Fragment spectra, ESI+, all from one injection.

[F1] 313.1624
strong (>30%): 123.0421 [C5H8NaO2+] 181.0840 [C8H14NaO3+] 313.1624 [C14H26NaO6+ precursor]
medium (5-30%): 80.0241 85.0292 [C4H5O2+] 137.0576 [C6H10NaO2+] 183.0633 [C7H12NaO4+] 195.0998 [C9H16NaO3+] 197.0790 [C8H14NaO4+] 239.1259 [C11H20NaO4+ (C3H6O2 lost)] 272.0390 296.0007
weak (<5%): 59.0613 82.9457 95.0476 [C4H8NaO+] 125.0214 [C4H6NaO3+] 136.9648 138.0654 155.0544 165.0890 [C8H14NaO2+] 171.0204 177.0891 [C9H14NaO2+] 182.0876 186.0739 186.9124 197.1151 [C9H18NaO3+] 221.1152 [C11H18NaO3+ (C3H8O3 lost)] 255.1207 [C11H20NaO5+ (C3H6O lost)]
Result: Tentative composition C14H26NaO6+. This spectrum alone may not be enough to confirm it. RT = 0.8 min

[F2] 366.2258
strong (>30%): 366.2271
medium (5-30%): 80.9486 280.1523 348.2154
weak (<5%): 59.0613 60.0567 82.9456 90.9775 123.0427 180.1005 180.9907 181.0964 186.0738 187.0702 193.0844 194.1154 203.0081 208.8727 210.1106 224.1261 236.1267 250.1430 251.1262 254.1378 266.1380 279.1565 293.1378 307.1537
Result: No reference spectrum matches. No confident formula. Neutral losses: H2O to 348.2154. Low-mass fragments fit 59.0613 C2H7N2+. RT = 0.8 min

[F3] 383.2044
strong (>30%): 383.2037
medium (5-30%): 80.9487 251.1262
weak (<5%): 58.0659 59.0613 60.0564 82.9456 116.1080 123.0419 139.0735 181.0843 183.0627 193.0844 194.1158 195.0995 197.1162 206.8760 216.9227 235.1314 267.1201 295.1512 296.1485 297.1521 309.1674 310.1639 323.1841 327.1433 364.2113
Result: Tentative composition C18H32NaO7+. Another ion of the same compound would help confirm this. RT = 0.8 min

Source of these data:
Organism: Homo sapiens
Extract: chloroform/methanol (2:1)
Method: positive mode (ESI+)
Material: plasma
Dataset: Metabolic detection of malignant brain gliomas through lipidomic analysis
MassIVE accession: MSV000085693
